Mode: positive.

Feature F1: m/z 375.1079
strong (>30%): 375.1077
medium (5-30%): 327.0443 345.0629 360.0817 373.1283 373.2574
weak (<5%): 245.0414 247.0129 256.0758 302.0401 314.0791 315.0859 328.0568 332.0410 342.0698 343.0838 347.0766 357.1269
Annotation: C19H19O8+; most likely C19H18O8 as [M+H]+. No structure assigned. RT 315 s.

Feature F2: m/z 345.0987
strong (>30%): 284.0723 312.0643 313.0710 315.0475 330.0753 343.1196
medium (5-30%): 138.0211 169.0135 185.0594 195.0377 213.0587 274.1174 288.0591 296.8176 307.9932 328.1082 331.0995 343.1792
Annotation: C18H17O7+; most likely C18H16O7 as [M+H]+. No structure assigned. RT 298 s.

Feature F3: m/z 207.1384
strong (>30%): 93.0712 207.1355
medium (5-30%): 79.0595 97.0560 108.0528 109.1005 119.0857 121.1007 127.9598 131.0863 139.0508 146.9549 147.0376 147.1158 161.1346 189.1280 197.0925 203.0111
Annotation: Ion formula C13H19O2+; adduct and structure open. RT 303 s.

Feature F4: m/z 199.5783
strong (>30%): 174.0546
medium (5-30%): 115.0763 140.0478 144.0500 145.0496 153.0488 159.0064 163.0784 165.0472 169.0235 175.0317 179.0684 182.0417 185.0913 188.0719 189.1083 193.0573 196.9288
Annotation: No confident formula. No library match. RT 349 s.

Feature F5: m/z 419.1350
strong (>30%): 361.0928 [C18H17O8+] 389.0860 [C19H17O9+] 419.1300 [C21H23O9+ (precursor)]
medium (5-30%): 229.0483 [C13H9O4+] 262.0831 300.7683 316.9421 329.8297 331.0505 339.0144 343.0736 346.0588 373.0656 390.0308 390.0788 400.8583 404.1159 406.1095
Annotation: C21H23O9+; most likely C21H22O9 as [M+H]+. No structure assigned. A better scan would help confirm this. Confidence 0.88. RT 344 s.

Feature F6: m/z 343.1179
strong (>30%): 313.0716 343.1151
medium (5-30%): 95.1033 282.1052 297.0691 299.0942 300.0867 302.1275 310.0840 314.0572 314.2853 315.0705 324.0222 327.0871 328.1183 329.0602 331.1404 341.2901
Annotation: C19H19O6+; most likely C19H18O6 as [M+H]+. No structure assigned. RT 323 s.

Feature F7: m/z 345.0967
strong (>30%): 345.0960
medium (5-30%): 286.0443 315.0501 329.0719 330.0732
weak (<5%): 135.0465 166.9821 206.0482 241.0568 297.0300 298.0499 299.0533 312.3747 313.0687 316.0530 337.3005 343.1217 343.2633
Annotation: C18H17O7+; most likely C18H16O7 as [M+H]+. No structure assigned. RT 308 s.

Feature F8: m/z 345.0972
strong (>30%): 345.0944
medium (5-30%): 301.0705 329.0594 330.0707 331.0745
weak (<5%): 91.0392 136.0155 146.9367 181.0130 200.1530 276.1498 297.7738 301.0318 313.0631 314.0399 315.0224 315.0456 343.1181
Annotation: C18H17O7+; most likely C18H16O7 as [M+H]+. No structure assigned. RT 307 s.

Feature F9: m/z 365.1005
strong (>30%): 365.1009 [C19H18NaO6+ (precursor)]
medium (5-30%): 335.0518 [C17H12NaO6+] 350.0760
weak (<5%): 79.0547 [C6H7+] 107.0875 111.0430 221.1222 267.1515 275.1968 291.0754 307.0580 311.0632 327.0748 335.1841 337.0130 351.0800 351.2763 352.0848
Annotation: C19H18NaO6+; most likely C19H18O6 as [M+Na]+. No structure assigned. A better scan would help confirm this. Confidence 0.77. RT 318 s.

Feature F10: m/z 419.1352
strong (>30%): 389.0854 [C19H17O9+] 419.1345 [C21H23O9+ (precursor)]
medium (5-30%): 328.0523 331.0435 [C16H11O8+] 346.0678 347.0752 [C17H15O8+] 361.0899 [C18H17O8+] 371.0765 [C19H15O8+] 390.0962 404.1128 405.1165
weak (<5%): 303.0501 [C15H11O7+] 315.0862 [C17H15O6+] 329.0579 359.0376 362.0905 381.0939 391.0905
Annotation: Tentatively 7-Hydroxy-3,3',4',5,6,8-hexamethoxyflavone, COc1ccc(-c2oc3c(OC)c(O)c(OC)c(OC)c3c(=O)c2OC)cc1OC or a related isomer (C21H22O9, [M+H]+). Class: Flavonoids. Confidence 0.52. RT 341 s.
Candidates for C21H22O9 [M+H]+, with the chance of each: COc1ccc(-c2oc3c(OC)c(OC)c(OC)c(O)c3c(=O)c2OC)cc1OC: 0.30; Natsudaidain, COc1ccc(-c2oc3c(OC)c(OC)c(OC)c(OC)c3c(=O)c2O)cc1OC: 0.07; 7-Hydroxy-3,3',4',5,6,8-hexamethoxyflavone, COc1ccc(-c2oc3c(OC)c(O)c(OC)c(OC)c3c(=O)c2OC)cc1OC: 0.05; Gardenin A, COc1cc(-c2cc(=O)c3c(O)c(OC)c(OC)c(OC)c3o2)cc(OC)c1OC: 0.03; something else: 0.55

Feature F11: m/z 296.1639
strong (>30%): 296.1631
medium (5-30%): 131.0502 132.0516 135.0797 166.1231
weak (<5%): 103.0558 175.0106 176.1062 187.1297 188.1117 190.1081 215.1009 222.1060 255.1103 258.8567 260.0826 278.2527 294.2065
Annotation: C19H22NO2+; most likely C19H21NO2 as [M+H]+. No structure assigned. RT 345 s.

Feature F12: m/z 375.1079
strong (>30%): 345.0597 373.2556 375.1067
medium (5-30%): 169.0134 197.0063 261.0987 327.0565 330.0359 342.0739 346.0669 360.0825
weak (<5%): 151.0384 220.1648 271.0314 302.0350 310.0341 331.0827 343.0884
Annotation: Ion formula C19H19O8+; adduct and structure open. RT 319 s.

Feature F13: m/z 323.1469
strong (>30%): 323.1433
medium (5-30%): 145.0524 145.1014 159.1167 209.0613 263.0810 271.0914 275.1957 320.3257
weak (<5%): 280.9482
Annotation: Ion formula C15H24NaO6+; adduct and structure open. Another ion of the same compound would help confirm this. RT 347 s.

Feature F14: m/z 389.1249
strong (>30%): 389.1223 [C20H21O8+ (precursor)]
medium (5-30%): 331.0815 [C17H15O7+] 356.0891
weak (<5%): 234.0682 283.6931 285.0745 [C16H13O5+] 313.0714 [C17H13O6+] 315.0865 [C17H15O6+] 316.0538 320.0031 328.6919 332.0861 341.0699 351.9792 357.0887 359.0869 374.0950 387.2271
Annotation: Tentatively Artemetin, COc1ccc(-c2oc3cc(OC)c(OC)c(O)c3c(=O)c2OC)cc1OC or a related isomer (C20H20O8, [M+H]+). Class: Flavonoids. A better scan would help confirm this. Confidence 0.64. RT 322 s.
Candidates for C20H20O8 [M+H]+, with the chance of each: Artemetin, COc1ccc(-c2oc3cc(OC)c(OC)c(O)c3c(=O)c2OC)cc1OC: 0.23; COc1cc(OC)cc(-c2oc3cc(OC)c(O)c(OC)c3c(=O)c2OC)c1: 0.06; 8-C-Methylquercetagetin 3,6,7,4'-tetramethyl ether, COc1ccc(-c2oc3c(C)c(OC)c(OC)c(O)c3c(=O)c2OC)cc1O: 0.05; 4'-Hydroxy-3,5,6,7,3'-pentamethoxyflavone, COc1cc(-c2oc3cc(OC)c(OC)c(OC)c3c(=O)c2OC)ccc1O: 0.04; something else: 0.62

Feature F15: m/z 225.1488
strong (>30%): 207.1376 [C13H19O2+]
medium (5-30%): 79.0557 81.0716 83.0870 84.0559 93.0700 [C7H9+] 128.0793 145.1067 147.1159 [C11H15+] 161.1048 166.9640 171.1177 [C13H15+] 172.1214 189.1269 [C13H17O+] 190.1295 206.9970 207.1107 208.1422
Annotation: C13H21O3+; most likely C13H20O3 as [M+H]+. No structure assigned. Confidence 0.83. RT 304 s.

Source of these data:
Source: Citrus sinensis
Mass spectrometer: maXis 4G
Study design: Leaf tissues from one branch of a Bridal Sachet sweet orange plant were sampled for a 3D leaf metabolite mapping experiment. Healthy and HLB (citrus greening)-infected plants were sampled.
Material: leaf
Extract: ethanol (100%)
Study: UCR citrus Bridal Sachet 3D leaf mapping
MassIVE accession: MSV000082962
